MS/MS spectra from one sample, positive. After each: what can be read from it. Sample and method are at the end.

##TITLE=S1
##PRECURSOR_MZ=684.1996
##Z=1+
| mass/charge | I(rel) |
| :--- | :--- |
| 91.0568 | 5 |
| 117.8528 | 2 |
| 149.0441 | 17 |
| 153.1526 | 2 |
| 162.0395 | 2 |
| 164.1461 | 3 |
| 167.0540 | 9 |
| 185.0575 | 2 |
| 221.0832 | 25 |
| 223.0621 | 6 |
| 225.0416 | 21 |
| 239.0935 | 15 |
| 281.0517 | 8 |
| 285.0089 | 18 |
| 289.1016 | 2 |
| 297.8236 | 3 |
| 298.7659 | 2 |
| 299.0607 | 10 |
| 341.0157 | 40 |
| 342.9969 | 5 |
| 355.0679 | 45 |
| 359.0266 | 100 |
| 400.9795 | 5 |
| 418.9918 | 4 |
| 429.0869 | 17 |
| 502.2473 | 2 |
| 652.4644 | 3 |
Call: Likely siloxane background ion. RT 0.4 min.

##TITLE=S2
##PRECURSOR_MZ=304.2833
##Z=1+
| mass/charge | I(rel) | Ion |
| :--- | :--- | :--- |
| 118.0857 | 1 | C5H12NO2+ |
| 122.0806 | 8 | C4H12NO3+ |
| 215.1271 | 2 |  |
| 232.0385 | 1 |  |
| 256.2622 | 11 | C16H34NO+ (loss of CH4O2) |
| 286.1051 | 1 |  |
| 286.1421 | 1 |  |
| 286.2722 | 1 | C17H36NO2+ (loss of H2O) |
| 304.2832 | 100 | C17H38NO3+ precursor |
Call: Tentatively N,N-bis(2-hydroxyethyl)tridecan-1-amine oxide, CCCCCCCCCCCCC[N+]([O-])(CCO)CCO or a related isomer (C17H37NO3, [M+H]+). RT 0.4 min.
Possible structures for C17H37NO3 [M+H]+ (probability): N,N-bis(2-hydroxyethyl)tridecan-1-amine oxide, CCCCCCCCCCCCC[N+]([O-])(CCO)CCO (39%); not listed (61%)

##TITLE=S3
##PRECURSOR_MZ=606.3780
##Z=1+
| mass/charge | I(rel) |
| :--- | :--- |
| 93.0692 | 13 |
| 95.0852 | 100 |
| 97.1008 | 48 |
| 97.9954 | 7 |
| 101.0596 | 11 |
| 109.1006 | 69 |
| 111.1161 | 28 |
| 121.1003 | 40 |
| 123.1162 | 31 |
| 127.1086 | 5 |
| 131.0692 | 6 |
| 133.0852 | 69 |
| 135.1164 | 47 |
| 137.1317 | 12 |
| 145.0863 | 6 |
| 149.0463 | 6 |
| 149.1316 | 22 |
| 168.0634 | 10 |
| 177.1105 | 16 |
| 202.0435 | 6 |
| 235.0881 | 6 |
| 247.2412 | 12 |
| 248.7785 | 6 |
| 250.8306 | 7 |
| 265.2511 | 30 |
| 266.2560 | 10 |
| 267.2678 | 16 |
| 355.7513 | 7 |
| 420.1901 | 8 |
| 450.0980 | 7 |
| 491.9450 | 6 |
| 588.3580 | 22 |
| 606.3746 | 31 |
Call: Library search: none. Candidate ion formulas, none certain: C37H52NO6+ 0.08. By mass alone: 149.1316 C11H17+, 137.1317 C10H17+, 135.1164 C10H15+, 133.0852 C6H13O3+, 123.1162 C9H15+, 121.1003 C9H13+, 111.1161 C8H15+, 109.1006 C8H13+, 101.0596 C5H9O2+, 97.1008 C7H13+, 95.0852 C7H11+, 93.0692 C7H9+. RT 0.6 min.

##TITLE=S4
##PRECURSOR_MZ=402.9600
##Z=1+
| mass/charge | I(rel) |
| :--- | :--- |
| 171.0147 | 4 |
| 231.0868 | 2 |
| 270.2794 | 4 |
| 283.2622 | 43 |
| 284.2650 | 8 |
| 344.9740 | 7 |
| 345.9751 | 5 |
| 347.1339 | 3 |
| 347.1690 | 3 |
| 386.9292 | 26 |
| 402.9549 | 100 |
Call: Likely inorganic or metal-containing ion. A better scan would help confirm this. RT 0.8 min.

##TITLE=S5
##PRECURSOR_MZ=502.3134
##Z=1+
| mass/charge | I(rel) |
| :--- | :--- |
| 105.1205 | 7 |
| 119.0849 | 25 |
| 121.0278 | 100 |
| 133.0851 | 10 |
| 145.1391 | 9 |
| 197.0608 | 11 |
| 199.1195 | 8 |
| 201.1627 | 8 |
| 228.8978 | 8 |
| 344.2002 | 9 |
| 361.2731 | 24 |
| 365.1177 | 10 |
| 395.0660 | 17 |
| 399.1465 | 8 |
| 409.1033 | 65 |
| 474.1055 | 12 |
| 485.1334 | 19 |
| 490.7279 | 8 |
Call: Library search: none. No formula scored well. By mass alone: 133.0851 C6H13O3+, 119.0849 C9H11+. RT 0.8 min.

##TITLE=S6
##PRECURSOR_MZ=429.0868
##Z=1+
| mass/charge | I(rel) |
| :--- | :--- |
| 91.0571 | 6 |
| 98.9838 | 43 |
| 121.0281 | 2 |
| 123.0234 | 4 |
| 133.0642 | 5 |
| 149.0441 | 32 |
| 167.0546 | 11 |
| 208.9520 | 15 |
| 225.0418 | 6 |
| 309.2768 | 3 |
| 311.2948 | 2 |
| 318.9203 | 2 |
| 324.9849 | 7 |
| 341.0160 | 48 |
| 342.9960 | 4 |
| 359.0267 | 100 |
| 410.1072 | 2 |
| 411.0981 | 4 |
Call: Likely siloxane background ion. RT 0.6 min.

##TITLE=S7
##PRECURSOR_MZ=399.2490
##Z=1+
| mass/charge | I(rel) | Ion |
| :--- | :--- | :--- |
| 98.9838 | 10 | H4O4P+ |
| 101.0226 | 3 |  |
| 101.0958 | 21 | C6H13O+ |
| 119.0850 | 53 | C9H11+ |
| 124.9990 | 5 | C2H6O4P+ |
| 143.0096 | 21 | C2H8O5P+ |
| 146.1521 | 3 |  |
| 199.0721 | 100 | C6H16O5P+ |
| 213.0527 | 17 |  |
| 242.2457 | 3 |  |
| 296.2945 | 9 |  |
| 299.1601 | 14 | C12H28O6P+ |
| 359.9772 | 3 |  |
| 381.2096 | 5 |  |
Call: [M+H]+ of C18H39O7P; best candidate, uncertain: Tri(butoxyethyl)phosphate, CCCCOCCOP(=O)(OCCOCCCC)OCCOCCCC. Likely class: Organic phosphoric acids and derivatives. RT 1.0 min.
Possible structures for C18H39O7P [M+H]+ (probability): Tri(butoxyethyl)phosphate, CCCCOCCOP(=O)(OCCOCCCC)OCCOCCCC (62%); tris[1-(2-methylpropoxy)ethyl] phosphate, CC(C)COC(C)OP(=O)(OC(C)OCC(C)C)OC(C)OCC(C)C (5%); tris[2-(2-methylpropoxy)ethyl] phosphate, CC(C)COCCOP(=O)(OCCOCC(C)C)OCCOCC(C)C (3%); not listed (30%)

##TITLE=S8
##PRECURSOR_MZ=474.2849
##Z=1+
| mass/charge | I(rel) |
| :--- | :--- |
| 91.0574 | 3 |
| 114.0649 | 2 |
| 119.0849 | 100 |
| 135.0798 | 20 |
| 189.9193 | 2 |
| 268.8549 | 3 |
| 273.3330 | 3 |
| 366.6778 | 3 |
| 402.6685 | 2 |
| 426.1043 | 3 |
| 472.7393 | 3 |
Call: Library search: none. Candidate ion formulas, none certain: C24H44NO6S+ 0.24. By mass alone: 135.0798 C9H11O+, 119.0849 C9H11+. RT 0.7 min.

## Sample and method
Source: Homo sapiens
Acquired on: LTQ Orbitrap Velos
Preparation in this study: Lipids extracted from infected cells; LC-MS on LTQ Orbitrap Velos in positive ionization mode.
Sample: strain: 2B4; dose: MOI 5; method: lipidomics, positive ionization, LTQ Orbitrap Velos; treatment: icSARS-CoV infection; time: 12 h post-infection; material: cells
Project: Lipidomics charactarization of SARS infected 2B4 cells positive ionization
Keywords: proteomics
